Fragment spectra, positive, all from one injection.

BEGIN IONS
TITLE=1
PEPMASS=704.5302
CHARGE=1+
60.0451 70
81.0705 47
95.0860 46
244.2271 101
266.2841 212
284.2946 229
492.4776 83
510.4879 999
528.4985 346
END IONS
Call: Tentatively Alpha-Galactouronosylceramide II, CCCCCCCCCCCCCCCC(O)C(COC1OC(C(=O)O)C(O)C(O)C1O)NC(=O)C(O)CCCCCCCCCCCC or a related isomer (C38H73NO10, [M+H]+). Class: Sphingolipids. RT = 637 s.
Structure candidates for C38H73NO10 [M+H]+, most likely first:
- Alpha-Galactouronosylceramide II, CCCCCCCCCCCCCCCC(O)C(COC1OC(C(=O)O)C(O)C(O)C1O)NC(=O)C(O)CCCCCCCCCCCC, p=0.70
- something else, p=0.30
Fragment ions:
- m/z 60.0451 C2H6NO+
- m/z 81.0705 C6H9+
- m/z 95.0860 C7H11+
- m/z 244.2271 C14H30NO2+
- m/z 266.2841 C18H36N+
- m/z 284.2946 C18H38NO+
- m/z 492.4776 C32H62NO2+
- m/z 510.4879 C32H64NO3+
- m/z 528.4985 C32H66NO4+

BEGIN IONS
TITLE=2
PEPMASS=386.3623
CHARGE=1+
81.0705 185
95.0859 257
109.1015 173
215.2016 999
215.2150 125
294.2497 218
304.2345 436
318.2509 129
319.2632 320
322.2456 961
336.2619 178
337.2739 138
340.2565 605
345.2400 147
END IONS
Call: Tentative composition C23H48NO3+. Much of the strong signal is not assigned to this ion. RT = 666 s

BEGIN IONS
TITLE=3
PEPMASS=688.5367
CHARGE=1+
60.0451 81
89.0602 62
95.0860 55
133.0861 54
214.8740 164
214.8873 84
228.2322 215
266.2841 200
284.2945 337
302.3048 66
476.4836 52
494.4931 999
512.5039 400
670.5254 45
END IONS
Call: Likely alpha-glucuronyl ceramide, CCCCCCCCCCCCCCCC(O)C(COC1OC(C(=O)O)C(O)C(O)C1O)NC(=O)CCCCCCCCCCCCC or a close isomer (C38H73NO9, [M+H]+). Class: Sphingolipids. RT = 640 s.
Structure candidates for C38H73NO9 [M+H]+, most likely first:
- alpha-glucuronyl ceramide, CCCCCCCCCCCCCCCC(O)C(COC1OC(C(=O)O)C(O)C(O)C1O)NC(=O)CCCCCCCCCCCCC, p=0.74
- something else, p=0.26
Fragment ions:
- m/z 60.0451 C2H6NO+
- m/z 95.0860 C7H11+
- m/z 228.2322 C14H30NO+
- m/z 266.2841 C18H36N+
- m/z 284.2945 C18H38NO+
- m/z 476.4836 C32H62NO+
- m/z 494.4931 C32H64NO2+
- m/z 512.5039 C32H66NO3+
- m/z 670.5254 C38H72NO8+

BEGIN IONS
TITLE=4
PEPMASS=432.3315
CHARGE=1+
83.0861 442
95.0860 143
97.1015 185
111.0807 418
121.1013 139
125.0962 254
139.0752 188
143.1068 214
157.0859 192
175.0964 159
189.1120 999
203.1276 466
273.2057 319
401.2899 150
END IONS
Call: Likely formula C23H42O6 ([M+NH4]+, ion C23H46NO6+). RT = 673 s.
Fragment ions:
- m/z 83.0861 C6H11+
- m/z 95.0860 C7H11+
- m/z 97.1015 C7H13+
- m/z 111.0807 C7H11O+
- m/z 121.1013 C9H13+
- m/z 125.0962 C8H13O+
- m/z 139.0752 C8H11O2+
- m/z 143.1068 C8H15O2+
- m/z 157.0859 C8H13O3+
- m/z 175.0964 C8H15O4+
- m/z 189.1120 C9H17O4+
- m/z 203.1276 C10H19O4+
- m/z 273.2057 C15H29O4+
- m/z 401.2899 C22H41O6+

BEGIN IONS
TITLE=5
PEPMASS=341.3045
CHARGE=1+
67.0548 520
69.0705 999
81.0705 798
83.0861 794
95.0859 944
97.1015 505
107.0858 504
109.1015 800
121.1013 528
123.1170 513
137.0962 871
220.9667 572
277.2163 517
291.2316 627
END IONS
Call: Likely formula C21H40O3 ([M+H]+, ion C21H41O3+). RT = 666 s.
Fragment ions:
- m/z 67.0548 C5H7+
- m/z 69.0705 C5H9+
- m/z 81.0705 C6H9+
- m/z 83.0861 C6H11+
- m/z 95.0859 C7H11+
- m/z 97.1015 C7H13+
- m/z 107.0858 C8H11+
- m/z 109.1015 C8H13+
- m/z 121.1013 C9H13+
- m/z 123.1170 C9H15+
- m/z 137.0962 C9H13O+

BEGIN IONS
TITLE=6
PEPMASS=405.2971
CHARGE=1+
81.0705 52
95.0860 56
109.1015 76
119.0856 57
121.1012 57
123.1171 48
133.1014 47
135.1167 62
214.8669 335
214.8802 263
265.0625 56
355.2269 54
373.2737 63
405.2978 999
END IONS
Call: The ion is C23H42NaO4+. Another ion of the same compound would help confirm this. RT = 672 s

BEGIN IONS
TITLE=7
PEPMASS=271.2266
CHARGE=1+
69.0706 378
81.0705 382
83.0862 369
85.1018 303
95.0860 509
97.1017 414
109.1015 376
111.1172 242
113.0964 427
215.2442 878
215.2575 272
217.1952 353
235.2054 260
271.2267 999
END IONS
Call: Likely formula C16H30O3 ([M+H]+, ion C16H31O3+). RT = 651 s.
Fragment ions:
- m/z 69.0706 C5H9+
- m/z 81.0705 C6H9+
- m/z 83.0862 C6H11+
- m/z 85.1018 C6H13+
- m/z 95.0860 C7H11+
- m/z 97.1017 C7H13+
- m/z 109.1015 C8H13+
- m/z 111.1172 C8H15+
- m/z 113.0964 C7H13O+
- m/z 217.1952 C16H25+
- m/z 235.2054 C16H27O+
- m/z 271.2267 precursor

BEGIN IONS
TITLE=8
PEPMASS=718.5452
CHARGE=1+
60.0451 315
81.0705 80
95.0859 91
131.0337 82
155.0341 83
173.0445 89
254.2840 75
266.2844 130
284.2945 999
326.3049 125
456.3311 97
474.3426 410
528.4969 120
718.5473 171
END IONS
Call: Tentative composition C39H76NO10+. RT = 672 s.
Fragment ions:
- m/z 60.0451 C2H6NO+
- m/z 81.0705 C6H9+
- m/z 95.0859 C7H11+
- m/z 131.0337 C5H7O4+
- m/z 155.0341 C7H7O4+
- m/z 173.0445 C7H9O5+
- m/z 254.2840 C17H36N+
- m/z 266.2844 C18H36N+
- m/z 284.2945 C18H38NO+
- m/z 326.3049 C20H40NO2+
- m/z 474.3426 C25H48NO7+
- m/z 718.5473 precursor

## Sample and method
Source given for the study: environmental samples
Study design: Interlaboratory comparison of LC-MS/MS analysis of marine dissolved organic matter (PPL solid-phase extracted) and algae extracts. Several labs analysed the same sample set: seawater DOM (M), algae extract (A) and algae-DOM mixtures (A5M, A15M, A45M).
Extract: PPL solid-phase extraction
Material: algae extract 5% in marine DOM
Method: laboratory 8
Data set: DOM LC-MS/MS Interlab Comparison 2020 COMPILED Dataset
Accession: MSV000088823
